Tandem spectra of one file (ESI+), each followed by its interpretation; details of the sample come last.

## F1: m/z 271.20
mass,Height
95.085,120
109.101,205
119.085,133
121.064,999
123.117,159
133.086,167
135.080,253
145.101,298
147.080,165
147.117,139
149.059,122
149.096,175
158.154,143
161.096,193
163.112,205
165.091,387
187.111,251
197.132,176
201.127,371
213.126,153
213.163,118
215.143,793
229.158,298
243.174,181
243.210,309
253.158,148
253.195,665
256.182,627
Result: Small ions: 158.154 C9H20NO+, 133.086 C6H13O3+, 123.117 C9H15+, 109.101 C8H13+, 95.085 C7H11+. Often a marker: 133.086 (polyethylene glycol unit); isomers are possible. Elutes at 15.4 min.

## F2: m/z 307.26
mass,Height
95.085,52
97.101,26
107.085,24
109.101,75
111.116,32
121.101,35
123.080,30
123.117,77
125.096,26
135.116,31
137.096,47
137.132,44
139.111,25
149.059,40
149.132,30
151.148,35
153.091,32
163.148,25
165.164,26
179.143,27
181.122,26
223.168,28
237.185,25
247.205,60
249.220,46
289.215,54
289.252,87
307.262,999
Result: Small ions: 111.116 C8H15+, 107.085 C8H11+, 97.101 C7H13+, 95.085 C7H11+. Elutes at 15.4 min.

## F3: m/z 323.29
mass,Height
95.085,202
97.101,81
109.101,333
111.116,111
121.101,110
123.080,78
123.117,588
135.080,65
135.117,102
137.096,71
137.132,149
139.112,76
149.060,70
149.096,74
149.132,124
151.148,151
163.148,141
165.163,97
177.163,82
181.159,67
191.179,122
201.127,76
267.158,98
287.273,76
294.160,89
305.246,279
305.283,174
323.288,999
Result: Small ions: 123.117 C9H15+, 123.080 C8H11O+, 121.101 C9H13+, 111.116 C8H15+, 109.101 C8H13+, 97.101 C7H13+, 95.085 C7H11+. Elutes at 15.5 min.

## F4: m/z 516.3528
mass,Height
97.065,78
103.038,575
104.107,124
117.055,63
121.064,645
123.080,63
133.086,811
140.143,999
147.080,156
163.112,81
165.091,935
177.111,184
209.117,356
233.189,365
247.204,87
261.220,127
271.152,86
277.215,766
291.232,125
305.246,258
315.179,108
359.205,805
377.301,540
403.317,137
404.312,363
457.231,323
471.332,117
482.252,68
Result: Small ions: 163.112 C11H15O+, 140.143 C9H18N+, 133.086 C6H13O3+, 123.080 C8H11O+, 121.064 C8H9O+, 117.055 C5H9O3+, 104.107 C5H14NO+, 103.038 C4H7O3+, 97.065 C6H9O+. Often a marker: 133.086 (polyethylene glycol unit); isomers are possible. Elutes at 15.5 min.

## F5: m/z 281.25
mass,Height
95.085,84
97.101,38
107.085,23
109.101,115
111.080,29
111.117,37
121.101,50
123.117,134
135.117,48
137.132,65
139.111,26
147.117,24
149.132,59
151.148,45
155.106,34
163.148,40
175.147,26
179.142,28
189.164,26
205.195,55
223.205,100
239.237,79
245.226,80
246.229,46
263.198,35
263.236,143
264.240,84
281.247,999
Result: Unknown. Elutes at 16.0 min.

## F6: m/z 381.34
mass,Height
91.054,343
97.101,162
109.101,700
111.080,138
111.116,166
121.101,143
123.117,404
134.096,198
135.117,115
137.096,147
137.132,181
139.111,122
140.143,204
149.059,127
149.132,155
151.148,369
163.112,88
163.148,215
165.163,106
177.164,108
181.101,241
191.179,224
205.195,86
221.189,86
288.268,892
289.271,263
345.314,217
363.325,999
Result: Small ions: 165.163 C12H21+, 163.148 C12H19+, 163.112 C11H15O+, 151.148 C11H19+, 149.132 C11H17+, 140.143 C9H18N+, 139.111 C9H15O+, 137.132 C10H17+, 137.096 C9H13O+, 135.117 C10H15+, 134.096 C9H12N+, 123.117 C9H15+, 121.101 C9H13+, 111.116 C8H15+, 111.080 C7H11O+, 109.101 C8H13+, 97.101 C7H13+, 91.054 C7H7+. Often a marker: 91.054 (benzyl or tropylium); isomers are possible. Elutes at 16.1 min.

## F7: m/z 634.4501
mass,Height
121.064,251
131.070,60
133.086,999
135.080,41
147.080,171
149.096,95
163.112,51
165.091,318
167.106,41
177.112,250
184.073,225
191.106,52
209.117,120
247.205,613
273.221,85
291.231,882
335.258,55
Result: Small ions: 163.112 C11H15O+, 149.096 C10H13O+, 133.086 C6H13O3+, 131.070 C6H11O3+, 121.064 C8H9O+. Often a marker: 133.086 (polyethylene glycol unit); isomers are possible. Elutes at 16.2 min.

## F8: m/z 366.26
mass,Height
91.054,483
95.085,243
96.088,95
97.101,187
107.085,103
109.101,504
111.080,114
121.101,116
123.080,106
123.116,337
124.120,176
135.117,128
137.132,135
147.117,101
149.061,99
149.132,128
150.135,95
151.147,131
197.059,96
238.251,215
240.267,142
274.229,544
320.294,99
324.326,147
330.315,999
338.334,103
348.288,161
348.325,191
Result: Small ions: 151.147 C11H19+, 149.132 C11H17+, 137.132 C10H17+, 135.117 C10H15+, 123.116 C9H15+, 123.080 C8H11O+, 121.101 C9H13+, 111.080 C7H11O+, 109.101 C8H13+, 107.085 C8H11+, 97.101 C7H13+, 95.085 C7H11+, 91.054 C7H7+. Often a marker: 91.054 (benzyl or tropylium); isomers are possible. Elutes at 16.5 min.

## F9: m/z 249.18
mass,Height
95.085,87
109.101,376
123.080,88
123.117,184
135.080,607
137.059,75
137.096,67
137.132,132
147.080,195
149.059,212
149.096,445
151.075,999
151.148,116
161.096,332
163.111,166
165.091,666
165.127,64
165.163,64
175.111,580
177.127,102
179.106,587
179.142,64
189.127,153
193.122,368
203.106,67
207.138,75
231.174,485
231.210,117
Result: Small ions: 165.163 C12H21+, 95.085 C7H11+. Elutes at 16.8 min.

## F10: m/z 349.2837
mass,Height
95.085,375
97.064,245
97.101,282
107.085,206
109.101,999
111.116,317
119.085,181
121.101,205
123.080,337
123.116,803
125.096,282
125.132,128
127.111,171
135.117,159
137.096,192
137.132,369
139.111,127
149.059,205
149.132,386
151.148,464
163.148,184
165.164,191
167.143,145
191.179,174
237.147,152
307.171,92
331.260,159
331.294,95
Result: Small ions: 165.164 C12H21+, 151.148 C11H19+, 149.132 C11H17+, 139.111 C9H15O+, 137.132 C10H17+, 137.096 C9H13O+, 135.117 C10H15+, 127.111 C8H15O+, 125.132 C9H17+, 125.096 C8H13O+, 123.116 C9H15+, 123.080 C8H11O+, 121.101 C9H13+, 119.085 C9H11+, 111.116 C8H15+, 109.101 C8H13+, 107.085 C8H11+, 97.101 C7H13+, 97.064 C6H9O+, 95.085 C7H11+. Elutes at 16.8 min.

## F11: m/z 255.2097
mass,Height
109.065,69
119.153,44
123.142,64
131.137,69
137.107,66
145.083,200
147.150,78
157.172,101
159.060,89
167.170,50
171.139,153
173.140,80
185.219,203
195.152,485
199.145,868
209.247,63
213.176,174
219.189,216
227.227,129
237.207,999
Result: Unassigned. Elutes at 16.9 min.

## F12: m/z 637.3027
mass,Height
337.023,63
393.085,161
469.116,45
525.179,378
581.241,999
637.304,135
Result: Unknown. Elutes at 17.0 min.

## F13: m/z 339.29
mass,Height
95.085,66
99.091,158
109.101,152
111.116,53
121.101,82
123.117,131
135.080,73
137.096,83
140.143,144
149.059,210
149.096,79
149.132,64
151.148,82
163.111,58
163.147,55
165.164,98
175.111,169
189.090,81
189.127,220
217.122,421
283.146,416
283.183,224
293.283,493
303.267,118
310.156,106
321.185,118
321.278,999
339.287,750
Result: Small ions: 165.164 C12H21+, 163.147 C12H19+, 151.148 C11H19+, 149.132 C11H17+, 137.096 C9H13O+, 135.080 C9H11O+, 123.117 C9H15+, 121.101 C9H13+, 111.116 C8H15+, 109.101 C8H13+, 99.091 C5H11N2+, 95.085 C7H11+. Elutes at 17.2 min.

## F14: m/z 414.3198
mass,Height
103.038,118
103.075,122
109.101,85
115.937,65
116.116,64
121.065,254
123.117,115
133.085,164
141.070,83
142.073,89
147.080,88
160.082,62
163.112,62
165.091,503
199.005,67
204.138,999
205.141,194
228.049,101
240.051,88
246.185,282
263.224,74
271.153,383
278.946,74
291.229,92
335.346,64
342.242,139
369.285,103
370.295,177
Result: Small ions: 165.091 C10H13O2+, 133.085 C6H13O3+, 121.065 C8H9O+, 109.101 C8H13+. Often a marker: 133.085 (polyethylene glycol unit); isomers are possible. Elutes at 17.2 min.

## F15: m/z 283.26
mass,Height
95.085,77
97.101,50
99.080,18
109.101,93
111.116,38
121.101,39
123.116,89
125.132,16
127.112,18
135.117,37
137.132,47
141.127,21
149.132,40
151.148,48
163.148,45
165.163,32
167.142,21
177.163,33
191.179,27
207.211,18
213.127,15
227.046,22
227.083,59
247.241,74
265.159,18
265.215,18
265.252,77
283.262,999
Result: No annotation. Elutes at 17.5 min.

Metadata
Source: Homo sapiens
MS platform: LTQ Orbitrap Velos
Study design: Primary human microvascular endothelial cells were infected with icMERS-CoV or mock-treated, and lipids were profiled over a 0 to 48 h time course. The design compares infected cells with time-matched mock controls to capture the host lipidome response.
Material: primary human microvascular endothelial cells
Extract: MPLEx chloroform phase (lipids)
Time: 12 h
Method: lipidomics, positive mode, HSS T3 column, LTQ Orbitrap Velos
Treatment: mock infection
Study: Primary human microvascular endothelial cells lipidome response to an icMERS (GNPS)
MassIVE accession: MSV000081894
